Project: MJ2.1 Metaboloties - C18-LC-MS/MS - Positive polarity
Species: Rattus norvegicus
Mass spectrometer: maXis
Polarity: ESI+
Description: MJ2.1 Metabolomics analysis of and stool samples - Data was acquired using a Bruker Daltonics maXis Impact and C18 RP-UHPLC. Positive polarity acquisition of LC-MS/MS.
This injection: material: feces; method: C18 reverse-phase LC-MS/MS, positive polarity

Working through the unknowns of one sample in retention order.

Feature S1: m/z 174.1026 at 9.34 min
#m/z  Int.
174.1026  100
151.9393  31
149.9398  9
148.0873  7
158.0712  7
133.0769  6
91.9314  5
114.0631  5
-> Tentative composition C10H12N3+. This scan alone may not settle the call.

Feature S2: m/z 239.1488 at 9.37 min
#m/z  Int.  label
89.0597  100  C4H9O2+ (*CCOCCO)
133.0860  40  C6H13O3+ (*CCOCCOCCO)
90.9768  16
127.9171  7
80.9616  7
110.0970  6
52.9891  6
-> Likely pentaethylene glycol, OCCOCCOCCOCCOCCO (C10H22O6, [M+H]+). (p = 0.88).
Structure candidates for C10H22O6 [M+H]+, most likely first: 0.88 pentaethylene glycol, OCCOCCOCCOCCOCCO | 0.12 something else

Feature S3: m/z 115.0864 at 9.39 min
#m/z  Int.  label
73.0763  100  C3H9N2+ loss of C2H2O
59.0608  53  C2H7N2+ loss of C3H4O
56.0499  30  C3H6N+ loss of C2H5NO
70.0654  19  C4H8N+ loss of CH3NO
60.0448  15  C2H6NO+ loss of C3H5N
74.0602  14  C3H8NO+ loss of C2H3N
115.0868  13  C5H11N2O+ precursor
72.0811  9  C4H10N+ loss of HNCO
74.0966  6
57.0340  2
-> C5H11N2O+; most likely C5H10N2O as [M+H]+. No structure assigned. (p = 0.90).
Structure candidates for C5H10N2O [M+H]+, most likely first: 0.08 N-(1-aminopropylidene)acetamide, CCC(N)=NC(C)=O | 0.05 N-ethanimidoyl-N-methylacetamide, CC(=N)N(C)C(C)=O | 0.87 something else

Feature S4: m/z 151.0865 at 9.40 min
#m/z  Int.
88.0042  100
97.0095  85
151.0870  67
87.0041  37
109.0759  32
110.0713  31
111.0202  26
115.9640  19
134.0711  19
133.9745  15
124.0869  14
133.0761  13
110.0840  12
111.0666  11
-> C8H11N2O+; most likely C8H10N2O as [M+H]+. No structure assigned.

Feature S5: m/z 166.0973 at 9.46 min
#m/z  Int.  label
124.0869  100  C6H10N3+ loss of C2H2O
166.0971  56  C8H12N3O+ precursor
125.0819  48
148.0867  19  C8H10N3+ loss of H2O
83.0605  18  C4H7N2+ loss of C4H5NO
107.0604  10  C6H7N2+ loss of C2H5NO
125.0709  9  C6H9N2O+ loss of C2H3N
149.0821  8
59.0608  7  C2H7N2+ loss of C6H5NO
84.0443  6  C4H6NO+ loss of C4H6N2
149.0704  6  C8H9N2O+ loss of NH3
123.0914  3
-> C8H12N3O+; most likely C8H11N3O as [M+H]+. No structure assigned. (p = 0.89).
Structure candidates for C8H11N3O [M+H]+, most likely first: 0.09 N-(2,5-dimethylpyrimidin-4-yl)acetamide, CC(=O)Nc1nc(C)ncc1C (in silico) | 0.04 CC(=O)Nc1cnc(C)nc1C (in silico) | 0.04 CC(=O)Nc1nc(C)cnc1C (in silico) | 0.83 something else

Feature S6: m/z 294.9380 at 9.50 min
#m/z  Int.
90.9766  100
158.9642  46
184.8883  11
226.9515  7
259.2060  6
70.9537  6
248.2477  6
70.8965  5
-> Likely inorganic or metal-containing ion. (p = 0.80)
